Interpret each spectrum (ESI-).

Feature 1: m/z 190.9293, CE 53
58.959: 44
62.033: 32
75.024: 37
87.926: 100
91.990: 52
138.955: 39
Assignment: Likely inorganic or metal-containing ion. This scan alone may not settle the call. Estimated probability 0.78. RT 12.4 min.

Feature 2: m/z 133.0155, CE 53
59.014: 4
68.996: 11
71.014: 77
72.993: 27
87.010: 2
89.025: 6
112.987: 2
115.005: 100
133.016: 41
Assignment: Ion formula probably C5HN4O-. This scan alone may not settle the call. RT 12.8 min.

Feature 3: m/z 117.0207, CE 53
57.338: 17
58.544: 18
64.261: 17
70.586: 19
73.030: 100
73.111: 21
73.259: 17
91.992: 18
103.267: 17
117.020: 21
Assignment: Ion formula probably C5HN4-. This ion alone may not settle the call. Much of the strong signal is not assigned to this ion. RT 12.5 min.

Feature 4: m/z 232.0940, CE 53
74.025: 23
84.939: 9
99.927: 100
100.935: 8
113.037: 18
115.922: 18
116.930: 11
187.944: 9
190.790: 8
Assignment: Ion formula probably C8H14N3O5-. The call may need more than this one scan. Much of the strong signal is not assigned to this ion. The spectrum may be mixed. RT 12.8 min.

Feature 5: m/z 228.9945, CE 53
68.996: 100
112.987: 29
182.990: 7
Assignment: Ion formula probably C4H3F6O4-. Estimated probability 0.84. RT 12.7 min.
Fragment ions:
m/z 68.996 CF3-
m/z 182.990 C3HF6O2-

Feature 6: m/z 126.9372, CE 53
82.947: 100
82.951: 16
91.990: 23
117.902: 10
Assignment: Likely inorganic or metal-containing ion. Estimated probability 0.65. RT 12.7 min.

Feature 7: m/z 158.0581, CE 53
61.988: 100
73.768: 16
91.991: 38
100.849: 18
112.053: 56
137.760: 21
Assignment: Ion formula probably C3H13NO4P-. RT 12.4 min.

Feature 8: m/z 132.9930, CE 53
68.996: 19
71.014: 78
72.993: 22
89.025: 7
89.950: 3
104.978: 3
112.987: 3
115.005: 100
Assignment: Low-mass fragments fit 71.014 C3H3O2-. No confident formula. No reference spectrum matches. The spectrum may be mixed. RT 12.9 min.

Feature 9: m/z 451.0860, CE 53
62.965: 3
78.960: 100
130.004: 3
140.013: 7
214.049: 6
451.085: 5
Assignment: Ion formula probably C10H26N2NaO12P2-. This ion alone may not settle the call. Estimated probability 0.75. RT 12.8 min.
Fragment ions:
m/z 78.960 O3P-
m/z 451.085 precursor

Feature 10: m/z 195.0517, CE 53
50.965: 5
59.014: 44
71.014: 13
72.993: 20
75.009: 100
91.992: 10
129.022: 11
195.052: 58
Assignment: Tentatively Gluconic acid, O=C(O)C(O)C(O)C(O)C(O)CO or a related isomer (C6H12O7, [M-H]-). Estimated probability 0.70. RT 12.9 min.
Chance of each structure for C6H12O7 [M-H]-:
48% Gluconic acid, O=C(O)C(O)C(O)C(O)C(O)CO
6% 6-(hydroxymethyl)oxane-2,2,3,4,5-pentol, OCC1OC(O)(O)C(O)C(O)C1O
5% 2-[(1R)-1,2-dihydroxyethoxy]-3,4-dihydroxybutanoic acid, O=C(O)C(OC(O)CO)C(O)CO
4% 2-hydroperoxy-6-(hydroxymethyl)oxane-3,4,5-triol, OCC1OC(OO)C(O)C(O)C1O
37% other
Fragment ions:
m/z 59.014 C2H3O2-
m/z 71.014 C3H3O2-
m/z 72.993 C2HO3-
m/z 75.009 C2H3O3-
m/z 195.052 precursor

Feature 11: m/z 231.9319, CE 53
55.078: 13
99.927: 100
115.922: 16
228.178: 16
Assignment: Likely inorganic or metal-containing ion. Estimated probability 0.65. RT 12.5 min.

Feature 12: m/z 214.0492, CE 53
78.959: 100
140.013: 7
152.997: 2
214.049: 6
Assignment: Likely glycerol-3-phosphoethanolamine, NCCOP(=O)(O)OCC(O)CO (C5H14NO6P, [M-H]-). Likely class: Glycerophospholipids. Estimated probability 0.77. RT 12.6 min.
Chance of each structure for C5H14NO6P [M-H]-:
77% glycerol-3-phosphoethanolamine, NCCOP(=O)(O)OCC(O)CO
3% NCCOP(=O)(O)OC(CO)CO (in silico)
20% other
Fragment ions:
m/z 78.959 O3P- metaphosphate
m/z 214.049 precursor

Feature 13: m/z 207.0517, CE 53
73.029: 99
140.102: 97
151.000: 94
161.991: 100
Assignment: Ion formula probably C7H11O7-. This scan alone may not settle the call. Much of the strong signal is not assigned to this ion. RT 12.7 min.

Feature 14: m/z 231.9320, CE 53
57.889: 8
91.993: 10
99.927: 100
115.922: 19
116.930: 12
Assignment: Likely inorganic or metal-containing ion. Estimated probability 0.65. RT 12.9 min.

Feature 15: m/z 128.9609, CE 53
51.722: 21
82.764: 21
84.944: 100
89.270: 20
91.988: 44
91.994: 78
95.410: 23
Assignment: Likely inorganic or metal-containing ion. This scan alone may not settle the call. Estimated probability 0.78. The spectrum may be mixed. RT 12.9 min.

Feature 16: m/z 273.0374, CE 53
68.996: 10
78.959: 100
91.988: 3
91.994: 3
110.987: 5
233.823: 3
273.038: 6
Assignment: Candidate ion formulas, none certain: C7H14O9P-, score 0.13. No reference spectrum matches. RT 12.9 min.

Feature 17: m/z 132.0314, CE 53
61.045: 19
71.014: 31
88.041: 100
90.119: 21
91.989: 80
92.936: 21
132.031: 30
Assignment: Precursor loses CO2 to 88.041. Low-mass fragments fit 71.014 C3H3O2-. No confident formula. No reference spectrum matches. RT 12.9 min.

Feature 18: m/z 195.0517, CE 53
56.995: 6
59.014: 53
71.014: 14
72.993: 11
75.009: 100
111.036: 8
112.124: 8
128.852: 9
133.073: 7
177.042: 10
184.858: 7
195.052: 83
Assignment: Tentatively Gluconic acid, O=C(O)C(O)C(O)C(O)C(O)CO or a related isomer (C6H12O7, [M-H]-). Estimated probability 0.68. RT 12.5 min.
Chance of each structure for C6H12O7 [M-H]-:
47% Gluconic acid, O=C(O)C(O)C(O)C(O)C(O)CO
6% 6-(hydroxymethyl)oxane-2,2,3,4,5-pentol, OCC1OC(O)(O)C(O)C(O)C1O
5% 2-[(1R)-1,2-dihydroxyethoxy]-3,4-dihydroxybutanoic acid, O=C(O)C(OC(O)CO)C(O)CO
4% 2-hydroperoxy-6-(hydroxymethyl)oxane-3,4,5-triol, OCC1OC(OO)C(O)C(O)C1O
38% other
Fragment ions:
m/z 59.014 C2H3O2-
m/z 71.014 C3H3O2-
m/z 72.993 C2HO3-
m/z 75.009 C2H3O3-
m/z 195.052 precursor

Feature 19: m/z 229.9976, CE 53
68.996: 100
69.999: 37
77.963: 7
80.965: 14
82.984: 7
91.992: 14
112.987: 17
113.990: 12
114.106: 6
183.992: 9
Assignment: Ion formula probably C4H3F6O4-. What was isolated is the M+1 isotope of that ion. Estimated probability 0.76. RT 12.3 min.

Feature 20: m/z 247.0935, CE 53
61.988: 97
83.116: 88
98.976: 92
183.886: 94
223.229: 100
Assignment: Ion formula probably C9H15N2O6-. This scan alone may not settle the call. Much of the strong signal is not assigned to this ion. RT 12.4 min.

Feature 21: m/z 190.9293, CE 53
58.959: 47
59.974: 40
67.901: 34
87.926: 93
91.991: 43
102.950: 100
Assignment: Likely inorganic or metal-containing ion. Estimated probability 0.80. RT 12.8 min.

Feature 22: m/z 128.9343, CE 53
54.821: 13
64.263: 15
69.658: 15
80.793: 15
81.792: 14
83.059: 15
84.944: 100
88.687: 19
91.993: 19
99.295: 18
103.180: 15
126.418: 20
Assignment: Likely inorganic or metal-containing ion. This scan alone may not settle the call. Estimated probability 0.78. The spectrum may be mixed. RT 12.5 min.

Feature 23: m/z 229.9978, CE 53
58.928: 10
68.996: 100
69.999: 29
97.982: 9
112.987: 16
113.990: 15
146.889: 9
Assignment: Ion formula probably C4H3F6O4-. What was isolated is the M+1 isotope of that ion. Estimated probability 0.71. RT 12.7 min.

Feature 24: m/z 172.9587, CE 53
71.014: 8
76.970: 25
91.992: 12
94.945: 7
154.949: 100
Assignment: Precursor loses H2O to 154.949. No confident formula. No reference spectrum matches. The spectrum may be mixed. RT 12.4 min.

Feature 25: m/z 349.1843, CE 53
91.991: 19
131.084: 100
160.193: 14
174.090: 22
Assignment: Ion formula probably C12H25N6O6-. RT 12.6 min.

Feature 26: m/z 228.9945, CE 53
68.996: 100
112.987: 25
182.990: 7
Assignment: Ion formula probably C4H3F6O4-. Estimated probability 0.84. RT 12.4 min.
Fragment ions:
m/z 68.996 CF3-
m/z 182.990 C3HF6O2-

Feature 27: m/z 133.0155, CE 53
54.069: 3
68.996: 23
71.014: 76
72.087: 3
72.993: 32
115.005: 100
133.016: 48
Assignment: Ion formula probably C5HN4O-. This scan alone may not settle the call. RT 12.4 min.

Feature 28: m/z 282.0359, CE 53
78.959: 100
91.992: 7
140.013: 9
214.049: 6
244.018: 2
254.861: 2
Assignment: Likely glycerol-3-phosphoethanolamine, NCCOP(=O)(O)OCC(O)CO (C5H14NO6P, [M-H+HCOONa]-). Likely class: Glycerophospholipids. This ion alone may not settle the call. Estimated probability 0.72. RT 12.7 min.
Fragment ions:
m/z 78.959 O3P- metaphosphate
m/z 214.049 C5H13NO6P-

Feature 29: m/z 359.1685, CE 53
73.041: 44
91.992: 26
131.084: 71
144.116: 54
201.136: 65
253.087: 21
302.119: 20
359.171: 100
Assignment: Ion formula probably C13H23N6O6-. Estimated probability 0.50. RT 12.3 min.
Fragment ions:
m/z 73.041 C2H5N2O-
m/z 201.136 C8H17N4O2-
m/z 359.171 precursor

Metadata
Sample origin: Mus musculus
Acquired on: Thermo Q Exactive Orbitrap
Preparation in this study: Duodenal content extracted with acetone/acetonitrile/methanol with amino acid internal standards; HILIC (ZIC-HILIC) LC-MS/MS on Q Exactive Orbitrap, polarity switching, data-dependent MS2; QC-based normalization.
Run details: time: 4 h after injection; treatment: intracerebroventricular leptin; dose: 3 µg per mouse; material: duodenum intestinal content; treatment group: Leptin
Data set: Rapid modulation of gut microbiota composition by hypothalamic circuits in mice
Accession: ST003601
